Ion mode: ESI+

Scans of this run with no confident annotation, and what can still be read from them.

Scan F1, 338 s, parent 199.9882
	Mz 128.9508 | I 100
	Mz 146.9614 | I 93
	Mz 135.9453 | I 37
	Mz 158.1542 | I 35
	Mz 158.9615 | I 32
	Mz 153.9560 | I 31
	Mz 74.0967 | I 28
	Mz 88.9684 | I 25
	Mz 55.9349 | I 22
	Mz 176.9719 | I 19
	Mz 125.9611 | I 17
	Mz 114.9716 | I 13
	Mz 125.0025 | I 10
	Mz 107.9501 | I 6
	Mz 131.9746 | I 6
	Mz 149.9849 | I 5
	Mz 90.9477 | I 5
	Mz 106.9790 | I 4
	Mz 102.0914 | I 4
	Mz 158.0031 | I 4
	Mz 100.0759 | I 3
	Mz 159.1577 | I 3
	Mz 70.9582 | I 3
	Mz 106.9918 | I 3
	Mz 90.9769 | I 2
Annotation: Reads as inorganic or metal-containing ion. (p = 0.80)

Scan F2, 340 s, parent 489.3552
	Mz 489.3565 | I 100 | id precursor
	Mz 177.1640 | I 13 | id C13H21+
	Mz 162.1126 | I 7
	Mz 81.0702 | I 6 | id C6H9+
	Mz 95.0857 | I 5 | id C7H11+
	Mz 121.1009 | I 4 | id C9H13+
	Mz 373.8469 | I 4
	Mz 163.1165 | I 4
	Mz 374.7566 | I 4
	Mz 109.1009 | I 4 | id C8H13+
	Mz 145.1016 | I 3 | id C11H13+
	Mz 147.1172 | I 3 | id C11H15+
	Mz 69.0700 | I 3 | id C5H9+
	Mz 133.1008 | I 3 | id C10H13+
	Mz 332.2722 | I 3 | id C22H36O2+•
	Mz 52.9469 | I 2
Annotation: Tentative composition C30H49O5+. The call may need more than this one scan. (p = 0.54)

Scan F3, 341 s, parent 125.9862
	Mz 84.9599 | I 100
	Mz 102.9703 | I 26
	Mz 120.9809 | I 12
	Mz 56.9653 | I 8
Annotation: Likely calcium adduct ion: CaC3H4NO2+. (p = 0.65)

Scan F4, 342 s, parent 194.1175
	Mz 194.1177 | I 100 | id precursor
	Mz 135.0441 | I 52 | id C8H7O2+ loss of C3H9N
	Mz 58.0656 | I 14 | id C3H8N+ loss of C8H8O2
	Mz 107.0490 | I 2 | id C7H7O+ loss of C4H9NO
	Mz 136.0481 | I 2
	Mz 89.0598 | I 1
Annotation: Tentatively (4-carboxyphenyl)methyl-trimethylazanium, C[N+](C)(C)Cc1ccc(C(=O)O)cc1 (C11H16NO2, [M]+). (p = 0.58).
Candidates for C11H16NO2 [M]+, with the chance of each: (4-carboxyphenyl)methyl-trimethylazanium, C[N+](C)(C)Cc1ccc(C(=O)O)cc1: 58%; (3-carboxyphenyl)methyl-trimethylazanium, C[N+](C)(C)Cc1cccc(C(=O)O)c1: 6%; not listed: 36%

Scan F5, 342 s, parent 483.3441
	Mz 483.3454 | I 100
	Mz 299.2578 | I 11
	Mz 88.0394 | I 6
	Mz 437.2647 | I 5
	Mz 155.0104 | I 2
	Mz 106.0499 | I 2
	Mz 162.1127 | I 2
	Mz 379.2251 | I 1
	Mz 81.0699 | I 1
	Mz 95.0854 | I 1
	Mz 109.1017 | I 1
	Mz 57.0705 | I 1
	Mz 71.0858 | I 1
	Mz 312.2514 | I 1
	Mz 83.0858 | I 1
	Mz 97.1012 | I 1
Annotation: The ion is C29H48NaO4+. Another ion of the same compound would help confirm this.

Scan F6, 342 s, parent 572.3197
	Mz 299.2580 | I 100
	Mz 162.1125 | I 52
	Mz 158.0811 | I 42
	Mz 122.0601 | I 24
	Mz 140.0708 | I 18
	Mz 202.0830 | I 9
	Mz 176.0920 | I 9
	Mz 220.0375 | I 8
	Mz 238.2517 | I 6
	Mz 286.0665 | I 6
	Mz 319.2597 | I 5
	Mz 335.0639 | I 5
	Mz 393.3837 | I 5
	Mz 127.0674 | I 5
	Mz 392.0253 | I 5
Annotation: By mass alone: 162.1125 C7H16NO3+, 158.0811 C7H12NO3+, 140.0708 C7H10NO2+, 122.0601 C7H8NO+.

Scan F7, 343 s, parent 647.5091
	Mz 279.2315 | I 100 | id C18H31O2+
	Mz 297.2412 | I 54
	Mz 95.0857 | I 41 | id C7H11+
	Mz 81.0701 | I 38 | id C6H9+
	Mz 109.1013 | I 32 | id C8H13+
	Mz 162.1125 | I 25
	Mz 261.2211 | I 23 | id C18H29O+
	Mz 67.0547 | I 15 | id C5H7+
	Mz 123.1170 | I 15 | id C9H15+
	Mz 135.1169 | I 14 | id C10H15+
	Mz 280.2353 | I 14
	Mz 121.1012 | I 13 | id C9H13+
	Mz 147.1169 | I 11 | id C11H15+
	Mz 243.2115 | I 6 | id C18H27+
	Mz 97.1014 | I 5 | id C7H13+
	Mz 161.1325 | I 5 | id C12H17+
	Mz 93.0697 | I 5 | id C7H9+
	Mz 107.0854 | I 5 | id C8H11+
	Mz 69.0704 | I 4 | id C5H9+
	Mz 133.1014 | I 4 | id C10H13+
	Mz 173.1331 | I 4
	Mz 119.0856 | I 4
	Mz 137.1333 | I 4
	Mz 478.7640 | I 3
	Mz 71.0497 | I 3
	Mz 447.3489 | I 3
	Mz 149.1322 | I 3
	Mz 185.0470 | I 3
	Mz 137.1178 | I 3
	Mz 97.0650 | I 3
	Mz 290.3179 | I 3
	Mz 145.1016 | I 3
Annotation: Tentative composition C36H71O9+. Another ion of the same compound would help confirm this. (p = 0.83)

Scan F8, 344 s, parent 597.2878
	Mz 162.1128 | I 100 | id C7H16NO3+
	Mz 126.0217 | I 62 | id C2H8NO3S+
	Mz 464.2833 | I 50
	Mz 337.2518 | I 40
	Mz 462.2664 | I 32
	Mz 136.0488 | I 15
	Mz 319.2411 | I 15
	Mz 338.2538 | I 13
	Mz 209.1325 | I 13
	Mz 463.2734 | I 11 | id C23H43O7S+ loss of C3H6N2O2S
	Mz 180.1027 | I 11 | id C10H14NO2+
	Mz 286.0654 | I 9
	Mz 208.0634 | I 8 | id C7H14NO4S+
	Mz 175.1484 | I 8 | id C13H19+
	Mz 99.1001 | I 8
	Mz 54.9139 | I 5
Annotation: Tentative composition C26H49N2O9S2+. This scan alone may not settle the call. (p = 0.74).
Candidates for C26H45NO9S2 [M+NH4]+, with the chance of each: Taurochenodeoxycholic acid 3-sulfate, CC(CCC(=O)NCCS(=O)(=O)O)C1CCC2C3C(O)CC4CC(OS(=O)(=O)O)CCC4(C)C3CCC12C: 19%; Taurochenodeoxycholic acid 7-sulfate, CC(CCC(=O)NCCS(=O)(=O)O)C1CCC2C3C(OS(=O)(=O)O)CC4CC(O)CCC4(C)C3CCC12C: 10%; taurodeoxycholic acid 3-sulfate, CC(CCC(=O)NCCS(=O)(=O)O)C1CCC2C3CCC4CC(OS(=O)(=O)O)CCC4(C)C3CC(O)C12C: 5%; not listed: 66%

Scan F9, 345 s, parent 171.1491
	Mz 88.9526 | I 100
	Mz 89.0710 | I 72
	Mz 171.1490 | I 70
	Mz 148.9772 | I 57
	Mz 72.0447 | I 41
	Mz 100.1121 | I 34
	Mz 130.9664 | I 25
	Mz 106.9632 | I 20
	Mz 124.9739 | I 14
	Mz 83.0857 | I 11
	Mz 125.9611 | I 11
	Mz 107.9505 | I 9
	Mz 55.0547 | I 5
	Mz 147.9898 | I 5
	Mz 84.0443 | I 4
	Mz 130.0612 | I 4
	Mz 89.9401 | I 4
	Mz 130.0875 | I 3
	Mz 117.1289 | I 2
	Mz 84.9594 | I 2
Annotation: Likely formula C9H18N2O ([M+H]+, ion C9H19N2O+).

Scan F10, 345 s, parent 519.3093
	Mz 264.2687 | I 100 | id C18H34N+
	Mz 252.2684 | I 38 | id C17H34N+
	Mz 282.2794 | I 12 | id C18H36NO+
	Mz 148.0039 | I 7
	Mz 265.2726 | I 7
	Mz 471.2885 | I 7 | id C24H43N2O5S+ loss of CH4O2
	Mz 449.2606 | I 6
	Mz 95.0855 | I 6 | id C7H11+
	Mz 202.0172 | I 6 | id C7H8NO4S+
	Mz 82.0653 | I 5 | id C5H8N+
	Mz 121.1011 | I 5 | id C9H13+
	Mz 67.0547 | I 5 | id C5H7+
	Mz 93.0703 | I 4 | id C7H9+
	Mz 81.0700 | I 4 | id C6H9+
	Mz 56.0499 | I 4
	Mz 253.2718 | I 4
	Mz 371.6721 | I 4
	Mz 175.1919 | I 3
	Mz 445.1743 | I 3
	Mz 328.7047 | I 3
	Mz 133.1008 | I 3
	Mz 184.0058 | I 3
	Mz 109.1012 | I 3
Annotation: Tentative composition C25H47N2O7S+. (p = 0.57)

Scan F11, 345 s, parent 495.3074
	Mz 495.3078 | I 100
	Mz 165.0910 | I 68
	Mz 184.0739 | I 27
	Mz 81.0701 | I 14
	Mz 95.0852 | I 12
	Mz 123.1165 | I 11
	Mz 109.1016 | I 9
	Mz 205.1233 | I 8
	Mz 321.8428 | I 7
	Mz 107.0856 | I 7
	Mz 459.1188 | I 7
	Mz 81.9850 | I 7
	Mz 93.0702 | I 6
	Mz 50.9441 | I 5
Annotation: By mass alone: 123.1165 C9H15+, 109.1016 C8H13+, 107.0856 C8H11+, 95.0852 C7H11+, 93.0702 C7H9+, 81.0701 C6H9+. Ranked ion formulas (unconfirmed): C24H48O8P+, score 0.45; C26H43N2O7+, score 0.14.

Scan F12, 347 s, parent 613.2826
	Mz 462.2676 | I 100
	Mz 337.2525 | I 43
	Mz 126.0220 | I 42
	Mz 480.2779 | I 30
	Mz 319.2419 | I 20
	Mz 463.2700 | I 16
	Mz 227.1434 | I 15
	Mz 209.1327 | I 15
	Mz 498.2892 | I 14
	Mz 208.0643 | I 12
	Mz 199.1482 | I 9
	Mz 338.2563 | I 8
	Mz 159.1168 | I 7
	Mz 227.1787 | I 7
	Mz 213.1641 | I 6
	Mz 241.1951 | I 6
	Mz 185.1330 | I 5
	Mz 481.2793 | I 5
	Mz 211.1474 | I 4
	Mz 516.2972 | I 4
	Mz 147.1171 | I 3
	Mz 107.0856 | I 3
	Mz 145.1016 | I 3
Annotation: The ion is C26H49N2O10S2+.

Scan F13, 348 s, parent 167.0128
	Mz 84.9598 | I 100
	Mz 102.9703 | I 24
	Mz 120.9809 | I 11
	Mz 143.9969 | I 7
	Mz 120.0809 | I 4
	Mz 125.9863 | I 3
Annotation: Reads as inorganic or metal-containing ion. (p = 0.80)

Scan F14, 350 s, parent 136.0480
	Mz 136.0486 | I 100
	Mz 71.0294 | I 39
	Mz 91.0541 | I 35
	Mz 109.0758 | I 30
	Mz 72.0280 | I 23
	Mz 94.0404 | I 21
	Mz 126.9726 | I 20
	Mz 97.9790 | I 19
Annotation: The ion is C4H7N3NaO+. Another ion of the same compound would help confirm this.

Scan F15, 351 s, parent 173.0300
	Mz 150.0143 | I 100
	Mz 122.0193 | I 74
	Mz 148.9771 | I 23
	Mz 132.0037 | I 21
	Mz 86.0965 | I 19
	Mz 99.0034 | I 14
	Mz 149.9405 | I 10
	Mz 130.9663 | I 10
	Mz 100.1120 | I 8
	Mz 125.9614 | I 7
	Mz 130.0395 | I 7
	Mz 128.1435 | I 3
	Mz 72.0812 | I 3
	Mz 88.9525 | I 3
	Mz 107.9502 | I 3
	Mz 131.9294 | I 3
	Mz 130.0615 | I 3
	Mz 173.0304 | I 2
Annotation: No annotation.
